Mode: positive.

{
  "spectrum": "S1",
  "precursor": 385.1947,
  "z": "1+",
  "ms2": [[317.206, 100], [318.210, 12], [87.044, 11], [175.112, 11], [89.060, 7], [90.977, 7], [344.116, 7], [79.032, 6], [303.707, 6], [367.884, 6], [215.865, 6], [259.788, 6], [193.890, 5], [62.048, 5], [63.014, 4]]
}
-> Fragments with one fitting formula: 89.060 C4H9O2+, 87.044 C4H7O2+. Eluted at 6.3 min.

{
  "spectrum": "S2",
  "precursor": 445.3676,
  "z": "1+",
  "ms2": [[165.091, 100, "C10H13O2+"], [225.076, 71], [71.049, 27, "C4H7O+"], [179.070, 21, "C10H11O3+"], [197.081, 15], [90.977, 14], [151.076, 14, "C9H11O2+"], [125.096, 13, "C8H13O+"], [95.086, 12, "C7H11+"], [293.284, 11, "C20H37O+"], [81.070, 10, "C6H9+"], [83.086, 10, "C6H11+"], [243.086, 9], [205.122, 9, "C13H17O2+"], [158.964, 9], [89.060, 8], [136.076, 8], [191.107, 7, "C12H15O2+"], [165.055, 7, "C9H9O3+"], [109.101, 7, "C8H13+"], [111.081, 7, "C7H11O+"], [166.094, 7], [299.149, 6], [281.139, 6], [153.091, 6, "C9H13O2+"], [91.888, 6], [69.070, 5, "C5H9+"], [107.086, 5, "C8H11+"]]
}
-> Ion C29H49O3+, likely [M+H]+ of C29H48O3; structure open. Likely class: Prenol lipids. A better scan would help confirm this. Eluted at 6.5 min.

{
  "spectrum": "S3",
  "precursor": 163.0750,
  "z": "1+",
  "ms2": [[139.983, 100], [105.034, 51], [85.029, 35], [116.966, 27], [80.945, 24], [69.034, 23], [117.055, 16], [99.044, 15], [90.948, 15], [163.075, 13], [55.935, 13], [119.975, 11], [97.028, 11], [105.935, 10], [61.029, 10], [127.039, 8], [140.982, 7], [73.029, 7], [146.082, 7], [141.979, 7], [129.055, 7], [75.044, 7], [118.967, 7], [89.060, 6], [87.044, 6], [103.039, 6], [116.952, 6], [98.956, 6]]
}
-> Ion formula probably C10H11O2+. Much of the strong signal is not assigned to this ion. Eluted at 9.0 min.

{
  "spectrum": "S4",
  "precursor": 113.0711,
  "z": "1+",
  "ms2": [[83.060, 100, "C4H7N2+"], [113.071, 86, "C5H9N2O+ (precursor)"], [71.029, 45], [70.065, 38, "C4H8N+"], [95.060, 33, "C5H7N2+"], [89.002, 31], [69.045, 26, "C3H5N2+"], [96.081, 25], [72.081, 13], [54.034, 12, "C3H4N+"], [90.001, 10], [71.061, 9, "C3H7N2+"], [85.076, 8, "C4H9N2+"], [68.050, 7, "C4H6N+"], [84.064, 7], [97.076, 7], [86.060, 7, "C4H8NO+"], [58.066, 6, "C3H8N+"], [98.007, 5], [79.054, 5], [72.937, 5], [56.050, 5, "C3H6N+"], [91.001, 4], [69.070, 4], [96.044, 4], [71.069, 4], [96.064, 3], [72.045, 3]]
}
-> Ion C5H9N2O+, likely [M+H]+ of C5H8N2O; structure open. Eluted at 6.5 min.

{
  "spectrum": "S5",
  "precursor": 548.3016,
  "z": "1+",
  "ms2": [[119.086, 100, "C9H11+"], [133.065, 13, "C9H9O+"], [120.089, 11], [89.060, 6], [95.086, 6, "C7H11+"], [263.128, 6, "C15H19O4+"], [121.101, 6, "C9H13+"], [133.086, 5], [450.011, 5], [73.029, 5, "C3H5O2+"], [91.889, 5], [129.055, 5, "C6H9O3+"], [93.070, 5, "C7H9+"], [328.070, 5], [67.055, 5, "C5H7+"], [69.070, 5, "C5H9+"], [97.894, 5], [106.095, 4], [69.095, 4], [57.070, 4, "C4H9+"], [74.936, 4]]
}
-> Ion formula probably C33H42NO6+. Eluted at 6.7 min.

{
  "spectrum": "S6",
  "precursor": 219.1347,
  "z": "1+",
  "ms2": [[82.945, 100], [137.083, 61, "C6H9N4+"], [179.093, 56], [178.109, 42, "C8H12N5+"], [87.044, 33], [90.977, 25], [136.088, 22, "C7H10N3+"], [138.103, 22, "C7H12N3+"], [219.136, 21, "C10H15N6+ (precursor)"], [95.060, 18, "C5H7N2+"], [161.082, 17, "C8H9N4+"], [110.071, 17, "C5H8N3+"], [202.110, 17, "C10H12N5+"], [111.092, 16, "C6H11N2+"], [177.114, 16], [109.077, 13, "C6H9N2+"], [83.061, 13, "C4H7N2+"], [122.072, 12, "C6H8N3+"], [162.103, 12, "C9H12N3+"], [175.098, 12, "C9H11N4+"], [112.087, 12, "C5H10N3+"], [91.887, 12], [97.076, 12, "C5H9N2+"], [139.098, 11, "C6H11N4+"], [70.066, 11, "C4H8N+"], [203.129, 11], [176.094, 11, "C8H10N5+"], [134.072, 10, "C7H8N3+"]]
}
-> Ion formula probably C10H15N6+. A better scan would help confirm this. Eluted at 7.3 min.

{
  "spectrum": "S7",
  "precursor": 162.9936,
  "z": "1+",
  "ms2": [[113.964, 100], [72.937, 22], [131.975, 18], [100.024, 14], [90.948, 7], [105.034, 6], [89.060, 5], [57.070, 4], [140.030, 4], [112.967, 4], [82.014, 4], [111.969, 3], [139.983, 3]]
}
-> Likely inorganic or metal-containing ion. Eluted at 8.4 min.

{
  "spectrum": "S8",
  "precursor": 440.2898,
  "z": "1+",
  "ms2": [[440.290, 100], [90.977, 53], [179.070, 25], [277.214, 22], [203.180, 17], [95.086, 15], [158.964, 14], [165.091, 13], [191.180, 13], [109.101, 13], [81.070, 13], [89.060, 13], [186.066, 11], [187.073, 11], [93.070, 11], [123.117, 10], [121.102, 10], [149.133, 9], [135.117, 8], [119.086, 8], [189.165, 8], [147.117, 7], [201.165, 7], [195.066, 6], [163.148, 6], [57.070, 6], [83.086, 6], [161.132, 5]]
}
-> Fragments with one fitting formula: 165.091 C10H13O2+, 163.148 C12H19+, 161.132 C12H17+, 149.133 C11H17+, 147.117 C11H15+, 135.117 C10H15+, 123.117 C9H15+, 121.102 C9H13+, 119.086 C9H11+, 109.101 C8H13+, 95.086 C7H11+, 93.070 C7H9+, 89.060 C4H9O2+, 83.086 C6H11+, 81.070 C6H9+, 57.070 C4H9+. Commonly read as 89.060 (polyethylene glycol unit), though other structures fit. Eluted at 6.5 min.

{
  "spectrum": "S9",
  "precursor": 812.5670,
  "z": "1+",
  "ms2": [[552.537, 100, "C35H70NO3+"], [326.305, 56, "C20H40NO2+"], [553.540, 48], [81.070, 29, "C6H9+"], [95.086, 24, "C7H11+"], [60.045, 22, "C2H6NO+"], [67.055, 18, "C5H7+"], [308.294, 14, "C20H38NO+"], [109.101, 13, "C8H13+"], [69.070, 13, "C5H9+"], [83.086, 11, "C6H11+"], [266.284, 11, "C18H36N+"], [90.977, 11], [327.308, 10], [84.045, 10, "C4H6NO+"], [55.055, 10, "C4H7+"], [534.529, 10], [689.412, 8], [615.194, 8], [554.254, 8], [304.252, 8], [163.163, 7], [187.156, 7], [333.273, 7], [448.217, 7], [311.728, 7], [424.934, 7], [169.958, 6, "CNO9+"]]
}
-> A weak lead: PI-Cer 35:0;O3, C41H82NO12P, [M+H]+. Eluted at 8.3 min.

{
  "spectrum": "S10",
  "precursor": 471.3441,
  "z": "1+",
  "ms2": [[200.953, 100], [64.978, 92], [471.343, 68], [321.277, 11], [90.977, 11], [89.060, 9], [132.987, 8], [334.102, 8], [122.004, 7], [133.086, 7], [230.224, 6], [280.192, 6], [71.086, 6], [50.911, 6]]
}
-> Fragments with one fitting formula: 133.086 C6H13O3+, 89.060 C4H9O2+, 71.086 C5H11+. Eluted at 6.4 min.

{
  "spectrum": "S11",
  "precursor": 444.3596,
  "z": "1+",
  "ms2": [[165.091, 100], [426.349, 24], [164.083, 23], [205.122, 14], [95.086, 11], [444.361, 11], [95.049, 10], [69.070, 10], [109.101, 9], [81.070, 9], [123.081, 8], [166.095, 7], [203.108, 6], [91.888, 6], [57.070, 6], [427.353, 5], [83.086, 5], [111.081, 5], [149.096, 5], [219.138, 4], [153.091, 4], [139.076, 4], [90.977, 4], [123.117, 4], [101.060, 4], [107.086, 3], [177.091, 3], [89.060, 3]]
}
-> Candidate ion formulas, none certain: C27H46N3O2+ 0.63. If right, neutral C27H45N3O2, [M+H]+. If C27H46N3O2+: main product ions: 426.349 C27H44N3O+, 219.138 C14H19O2+, 205.122 C13H17O2+, 203.108 C13H15O2+, 165.091 C10H13O2+, 153.091 C9H13O2+, 149.096 C10H13O+, 139.076 C8H11O2+, 123.081 C8H11O+, 111.081 C7H11O+, 109.101 C8H13+, 95.086 C7H11+, 95.049 C6H7O+, 83.086 C6H11+, 81.070 C6H9+, 69.070 C5H9+, 57.070 C4H9+. Losses from the precursor: H2O to 426.349. Eluted at 7.1 min.

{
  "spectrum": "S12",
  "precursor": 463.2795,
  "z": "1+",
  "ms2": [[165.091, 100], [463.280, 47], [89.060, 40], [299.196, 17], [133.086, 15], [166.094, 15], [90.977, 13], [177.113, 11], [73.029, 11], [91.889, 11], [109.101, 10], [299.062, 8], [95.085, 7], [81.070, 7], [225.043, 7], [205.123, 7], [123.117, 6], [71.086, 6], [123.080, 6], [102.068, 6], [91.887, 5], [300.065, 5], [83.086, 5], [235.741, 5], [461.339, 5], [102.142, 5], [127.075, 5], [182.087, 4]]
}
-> Fragments with one fitting formula: 133.086 C6H13O3+, 123.117 C9H15+, 109.101 C8H13+, 95.085 C7H11+, 89.060 C4H9O2+, 83.086 C6H11+, 81.070 C6H9+, 73.029 C3H5O2+, 71.086 C5H11+. Commonly read as 133.086 (polyethylene glycol unit), 89.060 (polyethylene glycol unit), though other structures fit. Eluted at 6.5 min.

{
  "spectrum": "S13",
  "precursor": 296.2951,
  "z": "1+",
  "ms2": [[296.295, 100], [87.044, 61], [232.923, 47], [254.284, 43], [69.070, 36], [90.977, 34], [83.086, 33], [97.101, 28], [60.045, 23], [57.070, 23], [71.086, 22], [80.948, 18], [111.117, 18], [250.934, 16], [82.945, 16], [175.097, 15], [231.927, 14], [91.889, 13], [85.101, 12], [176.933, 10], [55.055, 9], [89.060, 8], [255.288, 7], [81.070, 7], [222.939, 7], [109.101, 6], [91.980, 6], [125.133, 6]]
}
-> Ion formula C19H38NO+; adduct and structure open. A better scan would help confirm this. Eluted at 8.3 min.

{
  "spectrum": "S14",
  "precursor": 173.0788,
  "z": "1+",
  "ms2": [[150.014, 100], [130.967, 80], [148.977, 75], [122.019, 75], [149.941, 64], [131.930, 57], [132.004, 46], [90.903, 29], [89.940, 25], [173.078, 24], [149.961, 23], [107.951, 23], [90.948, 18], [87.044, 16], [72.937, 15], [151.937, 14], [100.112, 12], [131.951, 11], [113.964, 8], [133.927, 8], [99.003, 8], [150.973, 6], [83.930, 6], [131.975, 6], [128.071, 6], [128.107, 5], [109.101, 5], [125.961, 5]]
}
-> Ion formula probably C6H14NaO4+. The call may need more than this one scan. Much of the strong signal is not assigned to this ion. Eluted at 8.6 min.

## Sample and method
Organism: Homo sapiens
MS platform: Q Exactive
Study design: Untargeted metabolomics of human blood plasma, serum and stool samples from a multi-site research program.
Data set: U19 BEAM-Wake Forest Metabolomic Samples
